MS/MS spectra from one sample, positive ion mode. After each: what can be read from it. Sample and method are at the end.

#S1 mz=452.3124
147.1181 32
155.0103 35 C3H8O5P+
159.1172 25 C12H15+
161.1269 24
162.0203 60
192.1403 32
280.2290 27
280.2985 325 C19H38N+ loss of C3H9O6P
281.3031 63
298.3102 79 C19H40NO+ loss of C3H7O5P
299.3114 29
378.2844 51
379.2828 48
391.3117 24
409.2671 55
421.7641 24
431.3204 29
432.2934 25
434.3007 61 C22H45NO5P+ loss of H2O
449.3372 43
450.3503 119
452.3109 999 precursor
Result: Best ion formula, uncertain: C22H47NO6P+. It comes off at 473 s.

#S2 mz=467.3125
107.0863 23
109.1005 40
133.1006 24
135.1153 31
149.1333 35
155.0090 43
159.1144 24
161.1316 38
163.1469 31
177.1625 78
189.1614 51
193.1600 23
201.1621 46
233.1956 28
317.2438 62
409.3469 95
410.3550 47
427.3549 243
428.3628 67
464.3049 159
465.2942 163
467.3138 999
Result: Small ions: 163.1469 C12H19+, 161.1316 C12H17+, 133.1006 C10H13+, 109.1005 C8H13+. It comes off at 487 s.

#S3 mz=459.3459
119.0845 211 C9H11+
121.1004 201 C9H13+
133.1004 192 C10H13+
145.1010 255 C11H13+
149.1326 188 C11H17+
173.1310 206 C13H17+
175.1486 283
177.1623 881 C13H21+
187.1476 453 C14H19+
189.1634 309 C14H21+
201.1627 505 C15H21+
203.1776 305
233.1541 528
247.1699 587
413.3424 216
423.3260 707 C29H43O2+ loss of 2 H2O
424.3279 181
439.3221 197
441.3336 999 C29H45O3+ loss of H2O
442.3384 334
457.3303 391
459.3462 827 precursor
Result: Ion C29H47O4+, likely [M+H]+ of C29H46O4; structure open. It comes off at 443 s.

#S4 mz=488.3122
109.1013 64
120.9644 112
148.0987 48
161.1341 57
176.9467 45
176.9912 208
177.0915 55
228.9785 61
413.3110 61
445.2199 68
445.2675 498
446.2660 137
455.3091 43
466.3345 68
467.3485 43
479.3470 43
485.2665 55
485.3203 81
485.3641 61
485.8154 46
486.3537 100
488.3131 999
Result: Precursor loses C3H6 to 446.2660. Small ions: 109.1013 C8H13+. It comes off at 500 s.

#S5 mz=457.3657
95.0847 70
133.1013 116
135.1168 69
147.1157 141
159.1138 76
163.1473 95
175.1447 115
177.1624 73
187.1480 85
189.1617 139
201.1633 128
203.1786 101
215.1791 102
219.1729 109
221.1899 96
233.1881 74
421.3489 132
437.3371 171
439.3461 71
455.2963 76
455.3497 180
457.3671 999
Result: Ion formula C30H49O3+; adduct and structure open. It comes off at 485 s.

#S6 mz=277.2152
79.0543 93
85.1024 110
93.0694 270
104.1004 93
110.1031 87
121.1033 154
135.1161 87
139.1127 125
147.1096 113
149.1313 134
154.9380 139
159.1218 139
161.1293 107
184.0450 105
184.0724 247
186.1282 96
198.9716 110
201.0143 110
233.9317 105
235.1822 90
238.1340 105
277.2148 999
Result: Small ions: 149.1313 C11H17+, 135.1161 C10H15+, 93.0694 C7H9+, 79.0543 C6H7+. It comes off at 450 s.

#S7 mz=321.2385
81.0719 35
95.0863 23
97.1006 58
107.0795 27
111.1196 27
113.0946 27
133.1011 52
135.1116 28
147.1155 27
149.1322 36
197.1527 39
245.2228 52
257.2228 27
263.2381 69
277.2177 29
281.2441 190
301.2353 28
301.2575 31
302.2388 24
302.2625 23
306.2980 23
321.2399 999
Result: Best ion formula, uncertain: C18H34NaO3+. Another ion of the same compound would help confirm this. It comes off at 454 s.

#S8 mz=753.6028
81.0671 49
163.1459 138
181.1183 59
195.1312 77
203.1777 44 C15H23+
205.1604 88
215.0311 46
245.2246 50 C18H29+
249.1804 66
263.1970 133
277.2229 70
323.2682 48
341.2867 122
342.2851 68
359.2204 67 C22H31O4+
359.2933 999 C24H39O2+
360.2964 291
361.3011 65
365.2165 52
735.5910 76 C48H79O5+ loss of H2O
750.4581 46
753.6095 54
Result: Ion formula C48H81O6+; adduct and structure open. A better scan would help confirm this. It comes off at 470 s.

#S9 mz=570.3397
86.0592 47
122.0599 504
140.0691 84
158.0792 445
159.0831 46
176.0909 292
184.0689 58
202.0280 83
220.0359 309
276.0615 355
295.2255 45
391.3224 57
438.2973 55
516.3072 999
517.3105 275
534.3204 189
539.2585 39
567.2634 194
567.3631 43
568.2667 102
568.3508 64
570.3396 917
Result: Precursor loses 3 H2O to 516.3072. Small ions: 122.0599 C7H8NO+. It comes off at 441 s.

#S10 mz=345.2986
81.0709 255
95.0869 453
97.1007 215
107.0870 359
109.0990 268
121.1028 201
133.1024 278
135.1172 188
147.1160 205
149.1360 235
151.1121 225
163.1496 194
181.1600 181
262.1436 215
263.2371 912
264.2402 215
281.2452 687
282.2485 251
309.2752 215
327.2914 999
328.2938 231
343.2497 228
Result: Ion formula C20H41O4+; adduct and structure open. A better scan would help confirm this. It comes off at 434 s.

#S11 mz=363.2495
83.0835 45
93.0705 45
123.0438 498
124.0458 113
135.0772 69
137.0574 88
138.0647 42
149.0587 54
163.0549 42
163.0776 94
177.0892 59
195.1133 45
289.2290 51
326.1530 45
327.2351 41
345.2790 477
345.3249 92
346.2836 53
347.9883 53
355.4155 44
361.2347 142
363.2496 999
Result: Best ion formula, uncertain: C20H36NaO4+. It comes off at 484 s.

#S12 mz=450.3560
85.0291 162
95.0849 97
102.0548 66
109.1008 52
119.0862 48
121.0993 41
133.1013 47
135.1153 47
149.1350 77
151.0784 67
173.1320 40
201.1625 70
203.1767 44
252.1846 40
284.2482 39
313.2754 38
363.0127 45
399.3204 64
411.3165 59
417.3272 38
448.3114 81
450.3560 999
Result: Best ion formula, uncertain: C27H48NO4+. A better scan would help confirm this. It comes off at 463 s.

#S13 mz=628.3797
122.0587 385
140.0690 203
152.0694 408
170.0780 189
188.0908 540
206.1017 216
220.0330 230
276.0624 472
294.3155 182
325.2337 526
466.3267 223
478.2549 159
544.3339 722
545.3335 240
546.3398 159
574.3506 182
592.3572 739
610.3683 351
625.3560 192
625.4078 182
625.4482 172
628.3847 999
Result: Ranked ion formulas (unconfirmed): C34H55NNaO8+ (score 0.31, explains 83%). Precursor loses H2O to 610.3683, 2 H2O to 592.3572, C6H10O5 to 466.3267. It comes off at 484 s.

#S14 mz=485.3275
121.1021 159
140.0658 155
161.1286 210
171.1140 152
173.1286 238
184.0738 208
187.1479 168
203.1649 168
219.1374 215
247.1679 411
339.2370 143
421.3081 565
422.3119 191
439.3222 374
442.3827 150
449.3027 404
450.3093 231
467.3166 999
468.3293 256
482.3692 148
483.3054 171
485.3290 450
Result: Precursor loses H2O to 467.3166, CH2O2 to 439.3222. It comes off at 434 s.

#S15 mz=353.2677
81.0688 205 C6H9+
93.0694 85 C7H9+
95.0849 166 C7H11+
107.0855 65 C8H11+
109.0995 133
119.0835 104
121.1001 109 C9H13+
123.1167 168 C9H15+
131.0852 123 C10H11+
133.1006 71 C10H13+
145.1026 91
147.1166 114 C11H15+
149.1308 156
159.1168 60 C12H15+ loss of C9H22O4
163.1479 63 C12H19+ loss of C9H18O4
173.1303 88
187.1473 109 C14H19+ loss of C7H18O4
243.2091 143 C18H27+ loss of C3H10O4
261.2215 999 C18H29O+ loss of C3H8O3
262.2228 108
335.2587 248
353.2677 478 precursor
Result: A weak lead: MG 18:3, C21H36O4, [M+H]+. It comes off at 487 s.

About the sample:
Source: Mus musculus
Acquired on: Bruker impact HD (Q-TOF)
Preparation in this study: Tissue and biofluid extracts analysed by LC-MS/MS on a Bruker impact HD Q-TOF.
Sample: treatment: saline (vehicle control); time: embryonic day 17.5; material: feces
Data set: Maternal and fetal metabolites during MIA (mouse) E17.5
